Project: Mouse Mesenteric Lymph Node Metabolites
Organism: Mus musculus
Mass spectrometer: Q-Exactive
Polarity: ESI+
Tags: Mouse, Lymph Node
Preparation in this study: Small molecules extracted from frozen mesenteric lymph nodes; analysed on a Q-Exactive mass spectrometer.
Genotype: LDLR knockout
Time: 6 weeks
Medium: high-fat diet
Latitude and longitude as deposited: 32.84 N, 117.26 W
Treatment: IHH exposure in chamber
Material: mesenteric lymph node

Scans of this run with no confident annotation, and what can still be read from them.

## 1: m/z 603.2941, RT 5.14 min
strong (>30%): 155.011 [C3H8O5P+] 98.984 [H4O4P+] 269.226 [C20H29+] 287.236 [C20H31O+] 133.101 [C10H13+]
medium (5-30%): 119.086 [C9H11+] 105.070 [C8H9+] 81.070 [C6H9+] 95.086 [C7H11+] 121.101 [C9H13+] 203.180 [C15H23+] 361.273 [C23H37O3+] 91.054 [C7H7+] 93.070 [C7H9+] 67.055 [C5H7+] 185.135 189.164 [C14H21+] 131.086 [C10H11+] 171.119 147.117 [C11H15+] 145.101 [C11H13+] 107.086 [C8H11+]
-> Best ion formula, uncertain: C29H48O11P+.

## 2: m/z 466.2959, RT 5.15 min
strong (>30%): 104.107 [C5H14NO+] 325.273 [C20H37O3+] 155.011 [C3H8O5P+] 311.257 [C19H35O3+] 184.074 [C5H15NO4P+] 183.042 [C5H12O5P+]
medium (5-30%): 85.029 [C4H5O2+] 312.261 62.061 [C2H8NO+] 326.277 95.086 [C7H11+] 81.070 [C6H9+] 83.086 [C6H11+] 98.984 [H4O4P+] 69.070 [C5H9+] 86.096 [C5H12N+] 97.101 [C7H13+] 121.102 [C9H13+] 135.117 [C10H15+] 109.103 [C8H13+] 60.081 [C3H10N+] 93.070 [C7H9+]
-> Best ion formula, uncertain: C22H45NO7P+. Class: Glycerophospholipids. This scan alone may not settle the call.

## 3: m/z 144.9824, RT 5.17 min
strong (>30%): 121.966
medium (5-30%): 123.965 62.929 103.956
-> Likely inorganic or metal-containing ion.

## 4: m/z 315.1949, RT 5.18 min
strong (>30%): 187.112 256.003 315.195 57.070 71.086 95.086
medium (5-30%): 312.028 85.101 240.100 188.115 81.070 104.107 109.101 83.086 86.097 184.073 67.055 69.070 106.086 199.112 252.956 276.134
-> Fragments with one fitting formula: 109.101 C8H13+, 106.086 C4H12NO2+, 104.107 C5H14NO+, 95.086 C7H11+, 86.097 C5H12N+, 85.101 C6H13+, 83.086 C6H11+, 81.070 C6H9+, 71.086 C5H11+, 69.070 C5H9+, 67.055 C5H7+, 57.070 C4H9+.

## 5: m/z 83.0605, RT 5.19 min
strong (>30%): 56.050 [C3H6N+] 83.061 [precursor]
medium (5-30%): 55.055 60.959 56.966 71.030
-> Tentatively Fomepizole, Cc1cn[nH]c1 (C4H6N2, [M+H]+).
Candidates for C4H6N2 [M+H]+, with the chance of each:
Fomepizole, Cc1cn[nH]c1 (0.51)
4-methylimidazole, Cc1cnc[nH]1 (0.07)
none of these (0.42)

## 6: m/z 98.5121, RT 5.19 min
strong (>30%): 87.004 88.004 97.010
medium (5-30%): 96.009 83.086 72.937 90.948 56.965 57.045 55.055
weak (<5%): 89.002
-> Unassigned.

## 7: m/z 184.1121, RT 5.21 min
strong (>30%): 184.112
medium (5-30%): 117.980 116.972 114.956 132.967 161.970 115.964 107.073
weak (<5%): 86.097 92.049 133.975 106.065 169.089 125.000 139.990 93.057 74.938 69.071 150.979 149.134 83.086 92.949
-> Best ion formula, uncertain: C13H14N+. This scan alone may not settle the call.

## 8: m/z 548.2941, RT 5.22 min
strong (>30%): 184.074 [C5H15NO4P+] 104.107 [C5H14NO+] 88.039 [C3H6NO2+]
medium (5-30%): 185.077 86.097 [C5H12N+] 105.110 363.290 [C23H39O3+] 106.050 [C3H8NO3+] 81.070 [C6H9+] 98.984 [H4O4P+] 95.086 [C7H11+] 125.000 [C2H6O4P+] 186.078 67.055 [C5H7+] 364.293 93.070 [C7H9+] 155.010 [C3H8O5P+] 60.081 [C3H10N+] 173.021 [C3H10O6P+] 87.100 289.252 [C20H33O+] 121.101 [C9H13+]
-> A weak lead: LPS 20:3, C26H46NO9P, [M+H]+. This scan alone may not settle the call.
